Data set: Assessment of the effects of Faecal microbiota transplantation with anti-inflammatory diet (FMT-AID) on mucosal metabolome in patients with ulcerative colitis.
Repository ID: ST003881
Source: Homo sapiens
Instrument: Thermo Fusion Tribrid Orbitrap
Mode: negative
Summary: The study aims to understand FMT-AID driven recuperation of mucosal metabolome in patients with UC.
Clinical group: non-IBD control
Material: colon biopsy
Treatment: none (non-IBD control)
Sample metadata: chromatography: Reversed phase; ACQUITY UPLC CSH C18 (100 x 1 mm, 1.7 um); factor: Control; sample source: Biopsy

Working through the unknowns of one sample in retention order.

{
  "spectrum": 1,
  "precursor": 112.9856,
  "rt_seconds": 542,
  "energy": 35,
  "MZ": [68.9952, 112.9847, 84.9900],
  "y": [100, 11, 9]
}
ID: [M-H]- of C2HF3O2; best candidate, uncertain: Trifluoroacetic acid, O=C(O)C(F)(F)F. Class: Carboxylic acids and derivatives.
Peak formulas, by exact mass: 68.9952 CF3- (CO2 lost); 84.9900 CF3O- (CO lost); 112.9847 C2F3O2- (precursor)
Structure candidates for C2HF3O2 [M-H]-, most likely first: Trifluoroacetic acid, O=C(O)C(F)(F)F 51%; 2,2-difluoro-2-hydroxyacetyl fluoride, O=C(F)C(O)(F)F 16%; fluoro 2,2-difluoroacetate, O=C(OF)C(F)F 3%; something else 30%

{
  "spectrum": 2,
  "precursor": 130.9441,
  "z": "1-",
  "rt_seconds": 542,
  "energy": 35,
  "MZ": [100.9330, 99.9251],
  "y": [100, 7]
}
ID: Likely inorganic or metal-containing ion.

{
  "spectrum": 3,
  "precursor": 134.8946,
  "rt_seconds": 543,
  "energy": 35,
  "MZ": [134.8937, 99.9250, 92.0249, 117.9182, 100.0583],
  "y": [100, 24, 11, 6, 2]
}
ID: Likely inorganic or metal-containing ion.

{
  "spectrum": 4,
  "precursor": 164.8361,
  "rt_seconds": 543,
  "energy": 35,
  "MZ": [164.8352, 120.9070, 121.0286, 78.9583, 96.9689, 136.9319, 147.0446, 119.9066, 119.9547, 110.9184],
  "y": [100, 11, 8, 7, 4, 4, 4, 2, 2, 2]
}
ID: Likely inorganic or metal-containing ion.

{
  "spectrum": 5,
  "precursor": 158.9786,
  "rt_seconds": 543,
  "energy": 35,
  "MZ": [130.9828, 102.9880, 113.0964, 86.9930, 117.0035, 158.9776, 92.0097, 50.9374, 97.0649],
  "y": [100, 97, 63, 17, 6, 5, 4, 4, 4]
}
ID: Reads as magnesium adduct ion (MgC3H3O6-).

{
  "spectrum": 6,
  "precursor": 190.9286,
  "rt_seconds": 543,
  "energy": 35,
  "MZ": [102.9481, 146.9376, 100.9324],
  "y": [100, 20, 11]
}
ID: Likely inorganic or metal-containing ion.

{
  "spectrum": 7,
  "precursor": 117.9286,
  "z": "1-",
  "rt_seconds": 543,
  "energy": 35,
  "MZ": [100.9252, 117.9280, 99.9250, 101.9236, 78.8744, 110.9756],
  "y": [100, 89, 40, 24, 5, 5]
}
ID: Likely inorganic or metal-containing ion. A better scan would help confirm this.

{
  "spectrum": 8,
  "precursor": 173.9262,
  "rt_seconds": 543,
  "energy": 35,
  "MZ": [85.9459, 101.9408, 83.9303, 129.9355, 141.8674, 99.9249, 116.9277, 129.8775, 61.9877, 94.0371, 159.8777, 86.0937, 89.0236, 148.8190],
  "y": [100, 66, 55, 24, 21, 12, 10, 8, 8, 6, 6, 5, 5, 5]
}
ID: Likely inorganic or metal-containing ion.

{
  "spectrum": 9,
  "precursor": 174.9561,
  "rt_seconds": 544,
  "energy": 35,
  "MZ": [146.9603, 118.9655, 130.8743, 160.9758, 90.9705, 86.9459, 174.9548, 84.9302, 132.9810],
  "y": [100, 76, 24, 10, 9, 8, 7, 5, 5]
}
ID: Reads as calcium adduct ion (CaC3H3O6-).

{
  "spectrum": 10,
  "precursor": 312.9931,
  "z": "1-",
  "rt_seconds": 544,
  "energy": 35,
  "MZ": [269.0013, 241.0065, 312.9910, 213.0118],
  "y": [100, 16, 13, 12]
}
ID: Ion C14H5N2O5S-, likely [M-H]- of C14H6N2O5S; structure open.

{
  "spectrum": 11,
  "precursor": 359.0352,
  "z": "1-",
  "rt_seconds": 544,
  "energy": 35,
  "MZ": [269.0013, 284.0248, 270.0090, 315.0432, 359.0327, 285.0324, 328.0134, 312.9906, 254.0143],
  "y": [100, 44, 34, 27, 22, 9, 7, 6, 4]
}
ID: Precursor loses CO2 to 315.0432. Candidate ion formulas, none certain: C16H11N2O6S- (score 0.89, explains 90%). The first would be C16H12N2O6S as [M-H]-. Under C16H11N2O6S-: peaks explained: 315.0432 C15H11N2O4S-, 285.0324 C14H9N2O3S-. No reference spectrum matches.

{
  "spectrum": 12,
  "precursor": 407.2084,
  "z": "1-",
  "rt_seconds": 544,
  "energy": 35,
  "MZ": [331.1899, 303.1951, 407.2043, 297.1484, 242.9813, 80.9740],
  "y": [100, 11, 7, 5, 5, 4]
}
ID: [M+HCOO]- of C21H30O5; a weak lead is Hydrocortisone, CC12CCC(=O)C=C1CCC1C2C(O)CC2(C)C1CCC2(O)C(=O)CO or something close to it. Class: Steroids and steroid derivatives.
Peak formulas, by exact mass: 297.1484 C19H21O3-; 303.1951 C19H27O3-; 331.1899 C20H27O4- (C2H4O3 lost); 407.2043 C22H31O7- (precursor)
Structure candidates for C21H30O5 [M+HCOO]-, most likely first: Hydrocortisone, CC12CCC(=O)C=C1CCC1C2C(O)CC2(C)C1CCC2(O)C(=O)CO 33%; CC12CCC(=O)C=C1CCC1C2CCC2(C)C(O)(C(=O)CO)CCC12O 5%; CC12CCC(=O)C=C1C(O)CC1C2CCC2(C)C1CCC2(O)C(=O)CO 4%; something else 58%

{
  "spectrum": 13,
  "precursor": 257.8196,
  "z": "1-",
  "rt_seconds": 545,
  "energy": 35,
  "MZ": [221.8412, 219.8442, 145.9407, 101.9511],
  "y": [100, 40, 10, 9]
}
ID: Likely inorganic or metal-containing ion.

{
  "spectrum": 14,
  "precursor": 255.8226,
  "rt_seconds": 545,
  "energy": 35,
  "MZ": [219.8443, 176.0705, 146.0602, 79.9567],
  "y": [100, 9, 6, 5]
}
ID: Likely inorganic or metal-containing ion.

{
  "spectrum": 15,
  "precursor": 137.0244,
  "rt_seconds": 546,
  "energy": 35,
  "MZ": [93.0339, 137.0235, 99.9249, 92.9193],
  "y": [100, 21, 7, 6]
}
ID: Ion C7H5O3-, likely [M-H]- of C7H6O3; structure open. The spectrum may be mixed.
Peak formulas, by exact mass: 93.0339 C6H5O- (CO2 lost); 137.0235 C7H5O3- (precursor)
Structure candidates for C7H6O3 [M-H]-, most likely first: Salicylic acid, O=C(O)c1ccccc1O 28%; 4-Hydroxybenzoic acid, O=C(O)c1ccc(O)cc1 15%; O=C(O)C1=CC(=CO)C=C1 9%; 3-hydroxybenzoic acid, O=C(O)c1cccc(O)c1 9%; something else 39%

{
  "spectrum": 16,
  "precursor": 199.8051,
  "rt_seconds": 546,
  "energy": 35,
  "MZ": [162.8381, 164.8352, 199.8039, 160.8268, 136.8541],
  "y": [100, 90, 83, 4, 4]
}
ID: Likely inorganic or metal-containing ion.

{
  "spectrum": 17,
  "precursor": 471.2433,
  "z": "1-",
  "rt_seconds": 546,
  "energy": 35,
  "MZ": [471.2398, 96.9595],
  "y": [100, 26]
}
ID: [M-H]- of C24H40O7S; a weak lead is CC(CCC(=O)O)C1CCC2C3CCC4CC(OS(=O)(=O)O)CCC4(C)C3CC(O)C12C or something close to it. Class: Steroids and steroid derivatives.
Peak formulas, by exact mass: 96.9595 HO4S-; 471.2398 C24H39O7S- (precursor)
Structure candidates for C24H40O7S [M-H]-, most likely first: Ursodeoxycholic acid 3-sulfate, CC(CCC(=O)O)C1CCC2C3C(O)CC4CC(OS(=O)(=O)O)CCC4(C)C3CCC12C 17%; CC(CCC(=O)O)C1CCC2C3CCC4CC(O)(OS(=O)(=O)O)CCC4(C)C3CCC12C 10%; Chenodeoxycholic acid sulfate, CC(CCC(=O)O)C1CCC2C3C(OS(=O)(=O)O)CC4CC(O)CCC4(C)C3CCC12C 9%; 3-Ketopetromyzonol sulfate, CC(CCCOS(=O)(=O)O)C1CCC2C3C(O)CC4CC(=O)CCC4(C)C3CC(O)C12C 7%; CC(CCC(=O)O)C1CCC2C3CCC4CC(OS(=O)(=O)O)CCC4(C)C3CC(O)C12C 6%; something else 51%

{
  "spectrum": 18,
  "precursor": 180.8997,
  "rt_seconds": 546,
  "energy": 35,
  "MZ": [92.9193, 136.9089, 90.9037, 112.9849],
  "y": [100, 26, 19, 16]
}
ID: Likely inorganic or metal-containing ion. The spectrum may be mixed.

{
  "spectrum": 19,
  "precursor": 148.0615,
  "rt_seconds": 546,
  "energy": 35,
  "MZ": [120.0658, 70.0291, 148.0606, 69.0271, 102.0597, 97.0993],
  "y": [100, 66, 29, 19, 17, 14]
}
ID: Ion C5H10NO4-, likely [M-H]- of C5H11NO4; structure open.
Peak formulas, by exact mass: 70.0291 C3H4NO- (C2H6O3 lost); 120.0658 C4H10NO3- (CO lost); 148.0606 C5H10NO4- (precursor)

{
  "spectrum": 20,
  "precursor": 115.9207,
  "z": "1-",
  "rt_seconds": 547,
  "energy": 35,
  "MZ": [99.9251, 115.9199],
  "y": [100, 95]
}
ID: Likely inorganic or metal-containing ion. A better scan would help confirm this.

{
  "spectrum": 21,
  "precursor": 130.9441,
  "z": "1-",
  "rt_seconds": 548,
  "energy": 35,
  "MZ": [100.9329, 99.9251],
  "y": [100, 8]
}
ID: Likely inorganic or metal-containing ion.

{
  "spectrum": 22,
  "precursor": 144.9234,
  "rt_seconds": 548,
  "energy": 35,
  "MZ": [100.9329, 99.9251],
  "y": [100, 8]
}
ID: Likely inorganic or metal-containing ion.

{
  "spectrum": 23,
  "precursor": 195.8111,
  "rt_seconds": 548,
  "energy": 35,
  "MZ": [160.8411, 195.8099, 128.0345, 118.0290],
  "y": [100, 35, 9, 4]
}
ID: Likely inorganic or metal-containing ion.

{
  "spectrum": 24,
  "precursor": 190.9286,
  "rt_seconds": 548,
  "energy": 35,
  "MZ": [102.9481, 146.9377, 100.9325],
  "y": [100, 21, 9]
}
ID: Likely inorganic or metal-containing ion.

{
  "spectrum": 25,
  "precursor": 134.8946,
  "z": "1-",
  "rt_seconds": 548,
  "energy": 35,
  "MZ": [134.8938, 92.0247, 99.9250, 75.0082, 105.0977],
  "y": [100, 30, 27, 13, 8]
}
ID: Likely inorganic or metal-containing ion. A better scan would help confirm this.

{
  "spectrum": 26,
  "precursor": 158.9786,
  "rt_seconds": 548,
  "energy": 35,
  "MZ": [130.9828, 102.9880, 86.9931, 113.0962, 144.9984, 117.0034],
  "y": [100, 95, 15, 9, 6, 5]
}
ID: Reads as magnesium adduct ion (MgC3H3O6-).

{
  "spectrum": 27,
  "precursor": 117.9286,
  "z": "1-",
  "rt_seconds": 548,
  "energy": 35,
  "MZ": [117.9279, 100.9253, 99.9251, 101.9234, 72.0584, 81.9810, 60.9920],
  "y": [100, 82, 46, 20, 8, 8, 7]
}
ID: Likely inorganic or metal-containing ion. A better scan would help confirm this.

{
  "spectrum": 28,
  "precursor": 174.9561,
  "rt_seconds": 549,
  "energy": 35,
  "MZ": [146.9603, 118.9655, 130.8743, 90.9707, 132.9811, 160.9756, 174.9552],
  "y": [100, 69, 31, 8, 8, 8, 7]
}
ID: Reads as calcium adduct ion (CaC3H3O6-).

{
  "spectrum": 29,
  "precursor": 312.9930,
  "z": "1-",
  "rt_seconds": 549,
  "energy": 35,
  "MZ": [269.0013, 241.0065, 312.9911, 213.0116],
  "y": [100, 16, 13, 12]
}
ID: Ion C14H5N2O5S-, likely [M-H]- of C14H6N2O5S; structure open.
